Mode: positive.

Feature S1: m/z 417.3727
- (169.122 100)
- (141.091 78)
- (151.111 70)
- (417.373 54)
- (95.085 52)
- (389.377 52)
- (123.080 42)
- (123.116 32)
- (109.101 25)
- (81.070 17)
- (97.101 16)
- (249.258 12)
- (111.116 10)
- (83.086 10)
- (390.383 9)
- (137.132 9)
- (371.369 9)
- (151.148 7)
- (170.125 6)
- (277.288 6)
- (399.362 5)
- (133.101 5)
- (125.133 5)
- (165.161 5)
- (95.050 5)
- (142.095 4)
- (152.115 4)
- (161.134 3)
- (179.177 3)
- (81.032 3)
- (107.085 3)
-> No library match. Ranked ion formulas (unconfirmed): C28H49O2+ (score 0.88, explains 94%). Under C28H49O2+: peaks explained: 389.377 C27H49O+, 169.122 C10H17O2+, 151.111 C10H15O+, 141.091 C8H13O2+, 123.080 C8H11O+, 95.085 C7H11+. Precursor loses CO to 389.377. tR 939 s.

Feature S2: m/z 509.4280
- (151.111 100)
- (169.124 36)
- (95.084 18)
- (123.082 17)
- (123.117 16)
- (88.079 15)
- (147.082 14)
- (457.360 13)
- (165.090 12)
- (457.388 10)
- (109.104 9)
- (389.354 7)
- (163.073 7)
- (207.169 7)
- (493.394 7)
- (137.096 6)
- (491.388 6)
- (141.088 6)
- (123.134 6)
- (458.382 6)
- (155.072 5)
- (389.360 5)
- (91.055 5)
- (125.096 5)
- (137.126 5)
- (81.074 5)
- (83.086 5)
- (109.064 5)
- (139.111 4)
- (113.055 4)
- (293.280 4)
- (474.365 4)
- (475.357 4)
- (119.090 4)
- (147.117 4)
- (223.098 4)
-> Tentative composition C30H57N2O4+. This ion alone may not settle the call. Estimated probability 0.84. tR 937 s.

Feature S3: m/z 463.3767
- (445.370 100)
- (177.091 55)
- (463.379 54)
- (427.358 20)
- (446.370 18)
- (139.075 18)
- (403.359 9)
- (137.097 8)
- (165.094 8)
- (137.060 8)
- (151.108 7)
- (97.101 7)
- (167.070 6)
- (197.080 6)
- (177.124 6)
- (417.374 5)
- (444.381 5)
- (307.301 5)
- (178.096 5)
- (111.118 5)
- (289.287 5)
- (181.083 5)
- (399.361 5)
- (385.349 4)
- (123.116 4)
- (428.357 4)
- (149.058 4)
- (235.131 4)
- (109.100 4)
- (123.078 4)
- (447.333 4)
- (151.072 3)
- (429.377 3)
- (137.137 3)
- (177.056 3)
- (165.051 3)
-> Likely formula C29H50O4 ([M+H]+, ion C29H51O4+). A better scan would help confirm this. Estimated probability 0.82. tR 941 s.
Chance of each structure for C29H50O4 [M+H]+: CC1=C(C)C(=O)C2(CCC(C)(O)CCCC(C)CCCC(C)CCCC(C)C)OC2(C)C1=O: 11%; Alpha-Tocospiro A, CC(=O)C1(O)C(C)=C(C)C(=O)C12CCC(C)(CCCC(C)CCCC(C)CCCC(C)C)O2: 10%; CC1=C(CCC(C)(O)CCCC(C)CCCC(C)CCCC(C)C)C(=O)C2(C)OC2(C)C1=O: 10%; CC(=O)C12OC(C)(CCCC(C)CCCC(C)CCCC(C)C)CCC1(O)C(=O)C(C)=C2C: 5%; CC1=C2CCC(C)(CCCC(C)CCCC(C)CCCC(C)C)OC23OC3(C)C(C)(O)C1=O: 3%; something else: 61%

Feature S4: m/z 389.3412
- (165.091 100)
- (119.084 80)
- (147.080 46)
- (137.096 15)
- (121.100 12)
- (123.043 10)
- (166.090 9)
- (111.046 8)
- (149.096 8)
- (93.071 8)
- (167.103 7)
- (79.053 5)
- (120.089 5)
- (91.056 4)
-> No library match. Ranked ion formulas (unconfirmed): C26H45O2+ (score 0.82, explains 74%). Under C26H45O2+: fragments: 165.091 C10H13O2+, 119.084 C9H11+. tR 947 s.

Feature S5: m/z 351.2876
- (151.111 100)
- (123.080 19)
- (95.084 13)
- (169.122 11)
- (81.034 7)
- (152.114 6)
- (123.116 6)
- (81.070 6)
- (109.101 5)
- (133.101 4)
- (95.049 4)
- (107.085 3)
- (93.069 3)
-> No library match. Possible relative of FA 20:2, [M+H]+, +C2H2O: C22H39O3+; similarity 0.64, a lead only. Ranked ion formulas (unconfirmed): C22H39O3+ (score 0.67, explains 89%). Under C22H39O3+: fragment formulas: 151.111 C10H15O+, 123.080 C8H11O+, 95.084 C7H11+. tR 940 s.

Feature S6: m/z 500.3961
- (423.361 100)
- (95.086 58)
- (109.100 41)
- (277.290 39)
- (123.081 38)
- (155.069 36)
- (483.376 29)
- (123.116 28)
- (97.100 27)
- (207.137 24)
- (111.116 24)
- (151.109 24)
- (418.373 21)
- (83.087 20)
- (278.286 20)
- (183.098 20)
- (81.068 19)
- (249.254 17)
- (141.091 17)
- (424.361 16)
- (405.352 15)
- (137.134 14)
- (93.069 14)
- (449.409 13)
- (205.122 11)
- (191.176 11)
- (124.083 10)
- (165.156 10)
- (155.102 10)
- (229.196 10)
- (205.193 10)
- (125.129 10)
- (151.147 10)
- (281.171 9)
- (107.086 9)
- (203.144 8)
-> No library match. No formula scored well. Small ions: 137.134 C10H17+, 111.116 C8H15+, 107.086 C8H11+, 97.100 C7H13+, 83.087 C6H11+. tR 945 s.

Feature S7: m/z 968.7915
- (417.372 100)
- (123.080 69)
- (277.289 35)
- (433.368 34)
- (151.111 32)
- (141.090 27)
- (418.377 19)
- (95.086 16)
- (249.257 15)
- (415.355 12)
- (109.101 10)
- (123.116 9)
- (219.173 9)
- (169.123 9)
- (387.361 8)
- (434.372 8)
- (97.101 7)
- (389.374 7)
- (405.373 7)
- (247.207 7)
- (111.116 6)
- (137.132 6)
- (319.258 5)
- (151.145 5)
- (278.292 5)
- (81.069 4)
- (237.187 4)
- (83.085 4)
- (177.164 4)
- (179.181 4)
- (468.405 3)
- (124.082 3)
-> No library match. No formula scored well. Small ions: 111.116 C8H15+, 97.101 C7H13+, 95.086 C7H11+. tR 948 s.

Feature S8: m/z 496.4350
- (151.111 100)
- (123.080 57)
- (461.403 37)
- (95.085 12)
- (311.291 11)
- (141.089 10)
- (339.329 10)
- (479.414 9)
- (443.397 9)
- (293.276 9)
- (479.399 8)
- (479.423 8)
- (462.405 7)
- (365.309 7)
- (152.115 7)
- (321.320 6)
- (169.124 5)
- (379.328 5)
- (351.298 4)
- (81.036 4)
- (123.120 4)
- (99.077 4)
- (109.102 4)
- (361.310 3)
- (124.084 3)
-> Fragment formulas: 461.403 C30H53O3+, 151.111 C10H15O+, 123.080 C8H11O+, 95.085 C7H11+. Tentative composition C30H58NO4+. Estimated probability 0.57. tR 949 s.

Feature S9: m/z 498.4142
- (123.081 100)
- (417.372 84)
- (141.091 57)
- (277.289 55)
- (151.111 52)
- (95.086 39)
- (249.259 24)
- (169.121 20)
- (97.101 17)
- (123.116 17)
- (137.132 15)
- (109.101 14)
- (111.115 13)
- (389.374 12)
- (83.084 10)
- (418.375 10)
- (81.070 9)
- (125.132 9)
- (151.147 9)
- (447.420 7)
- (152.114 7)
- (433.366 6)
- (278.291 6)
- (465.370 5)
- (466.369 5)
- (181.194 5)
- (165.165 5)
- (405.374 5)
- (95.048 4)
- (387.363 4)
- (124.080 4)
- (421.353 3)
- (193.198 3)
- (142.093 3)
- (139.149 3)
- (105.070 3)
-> Fragments: 417.372 C28H49O2+, 277.289 C20H37+, 151.111 C10H15O+, 141.091 C8H13O2+, 123.081 C8H11O+, 95.086 C7H11+. Tentative composition C29H56NO5+. Estimated probability 0.54. tR 942 s.

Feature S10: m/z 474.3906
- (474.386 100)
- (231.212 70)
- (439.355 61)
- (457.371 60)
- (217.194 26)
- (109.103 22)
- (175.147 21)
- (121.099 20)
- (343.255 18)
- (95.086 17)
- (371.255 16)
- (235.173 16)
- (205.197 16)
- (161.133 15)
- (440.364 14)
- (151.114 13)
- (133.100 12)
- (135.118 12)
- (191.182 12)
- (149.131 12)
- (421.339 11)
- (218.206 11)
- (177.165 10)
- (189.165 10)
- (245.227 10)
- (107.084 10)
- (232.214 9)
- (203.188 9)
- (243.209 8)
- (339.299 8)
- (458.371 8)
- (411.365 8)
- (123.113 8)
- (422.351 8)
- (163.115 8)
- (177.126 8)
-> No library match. No formula scored well. Precursor loses H2O + NH3 to 439.355. Small ions: 135.118 C10H15+, 109.103 C8H13+. tR 948 s.

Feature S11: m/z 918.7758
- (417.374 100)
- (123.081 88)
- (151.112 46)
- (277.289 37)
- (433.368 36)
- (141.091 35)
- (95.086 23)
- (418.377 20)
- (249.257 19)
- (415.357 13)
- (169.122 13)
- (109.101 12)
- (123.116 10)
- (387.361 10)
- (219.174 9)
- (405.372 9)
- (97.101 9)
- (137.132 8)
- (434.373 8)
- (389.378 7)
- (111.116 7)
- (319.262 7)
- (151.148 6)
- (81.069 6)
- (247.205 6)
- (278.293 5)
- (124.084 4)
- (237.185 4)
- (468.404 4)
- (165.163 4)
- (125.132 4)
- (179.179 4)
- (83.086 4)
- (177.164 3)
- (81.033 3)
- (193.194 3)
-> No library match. No formula scored well. Small ions: 111.116 C8H15+, 97.101 C7H13+. tR 945 s.

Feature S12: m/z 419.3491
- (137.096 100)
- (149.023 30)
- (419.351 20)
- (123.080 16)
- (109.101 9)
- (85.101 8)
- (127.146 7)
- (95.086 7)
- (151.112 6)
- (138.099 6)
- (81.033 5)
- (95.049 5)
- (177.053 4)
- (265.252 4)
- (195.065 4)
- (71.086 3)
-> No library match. Ranked ion formulas (unconfirmed): C27H47O3+ (score 0.40, explains 86%). Small ions: 127.146 C9H19+, 109.101 C8H13+, 95.086 C7H11+, 85.101 C6H13+. tR 938 s.

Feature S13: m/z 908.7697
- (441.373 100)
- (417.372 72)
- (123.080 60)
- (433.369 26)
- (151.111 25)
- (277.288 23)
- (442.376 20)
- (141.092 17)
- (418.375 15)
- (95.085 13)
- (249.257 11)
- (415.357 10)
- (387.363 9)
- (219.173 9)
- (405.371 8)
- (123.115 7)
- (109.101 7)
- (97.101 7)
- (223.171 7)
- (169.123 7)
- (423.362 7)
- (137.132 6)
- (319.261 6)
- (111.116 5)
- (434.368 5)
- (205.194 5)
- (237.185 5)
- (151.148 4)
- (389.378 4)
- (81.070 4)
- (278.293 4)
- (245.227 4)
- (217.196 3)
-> Assigned ions: 441.373 C30H49O2+, 417.372 C28H49O2+, 123.080 C8H11O+. Tentative composition C58H102NO6+. Estimated probability 0.80. tR 947 s.

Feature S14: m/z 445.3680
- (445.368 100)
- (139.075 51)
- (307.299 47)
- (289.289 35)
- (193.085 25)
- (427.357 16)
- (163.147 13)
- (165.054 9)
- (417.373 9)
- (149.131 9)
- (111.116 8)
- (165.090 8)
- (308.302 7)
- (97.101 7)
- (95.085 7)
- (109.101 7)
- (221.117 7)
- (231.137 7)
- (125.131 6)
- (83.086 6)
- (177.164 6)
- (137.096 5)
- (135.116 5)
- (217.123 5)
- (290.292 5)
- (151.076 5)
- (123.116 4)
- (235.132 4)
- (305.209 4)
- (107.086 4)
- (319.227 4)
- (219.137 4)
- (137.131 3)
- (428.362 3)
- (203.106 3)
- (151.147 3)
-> Tentative composition C29H49O3+. A better scan would help confirm this. Estimated probability 0.77. tR 938 s.
Chance of each structure for C29H48O3 [M+H]+: CC(=O)Oc1cc(C)c2c(c1)CCC(C)(CCCC(C)CCCC(C)CCCC(C)C)O2: 7%; CC(=CCC1=C(C)C(=O)C2(C)OC2(C)C1=O)CCCC(C)CCCC(C)CCCC(C)C: 3%; something else: 90%

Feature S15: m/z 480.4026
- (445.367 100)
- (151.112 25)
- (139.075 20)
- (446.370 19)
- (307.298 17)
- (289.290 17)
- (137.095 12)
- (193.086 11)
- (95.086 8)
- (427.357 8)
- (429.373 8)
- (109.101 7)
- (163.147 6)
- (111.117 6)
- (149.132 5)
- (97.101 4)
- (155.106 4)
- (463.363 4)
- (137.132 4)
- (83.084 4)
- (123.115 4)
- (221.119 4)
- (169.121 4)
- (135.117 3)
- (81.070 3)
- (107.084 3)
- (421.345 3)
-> Main product ions: 445.367 C29H49O3+, 151.112 C10H15O+, 139.075 C8H11O2+. Likely formula C29H50O4 ([M+NH4]+, ion C29H54NO4+). Estimated probability 0.89. tR 937 s.

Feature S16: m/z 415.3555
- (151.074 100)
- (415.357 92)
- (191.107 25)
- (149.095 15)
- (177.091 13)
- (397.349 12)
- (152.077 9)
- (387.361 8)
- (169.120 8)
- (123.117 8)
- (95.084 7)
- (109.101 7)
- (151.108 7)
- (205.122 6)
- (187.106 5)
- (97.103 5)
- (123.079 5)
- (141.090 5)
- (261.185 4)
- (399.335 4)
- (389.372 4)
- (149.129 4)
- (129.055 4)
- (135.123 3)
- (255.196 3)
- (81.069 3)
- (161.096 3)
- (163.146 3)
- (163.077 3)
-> Peaks explained: 397.349 C28H45O+, 387.361 C27H47O+, 191.107 C12H15O2+, 177.091 C11H13O2+, 151.074 C9H11O2+, 149.095 C10H13O+. Likely formula C28H46O2 ([M+H]+, ion C28H47O2+). Class: Prenol lipids. Estimated probability 0.75. tR 938 s.
Chance of each structure for C28H46O2 [M+H]+: CC(=CCCC1(C)CCc2cc(O)c(C)c(C)c2O1)CCCC(C)CCCC(C)C: 13%; CC(C)=CCCC(C)CCCC(C)CCCC1(C)CCc2cc(O)c(C)c(C)c2O1: 12%; CC(C)=CCCC(C)CCCC(C)CCCC1(C)CCc2c(C)c(O)cc(C)c2O1: 9%; CC(=CCCC(C)CCCC1(C)CCc2cc(O)c(C)c(C)c2O1)CCCC(C)C: 7%; dehydro-gamma-tocopherol, Cc1c(O)cc2c(c1C)OC(C)(CCCC(C)CCCC(C)CCCC(C)C)C=C2: 6%; something else: 53%

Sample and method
Species: Euphorbia milii
Mass spectrometer: Maxis II q-TOF
Preparation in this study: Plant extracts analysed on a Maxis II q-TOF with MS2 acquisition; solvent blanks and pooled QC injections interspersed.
Project: Various plant parts
Tags: Euphorbia, LC-MS
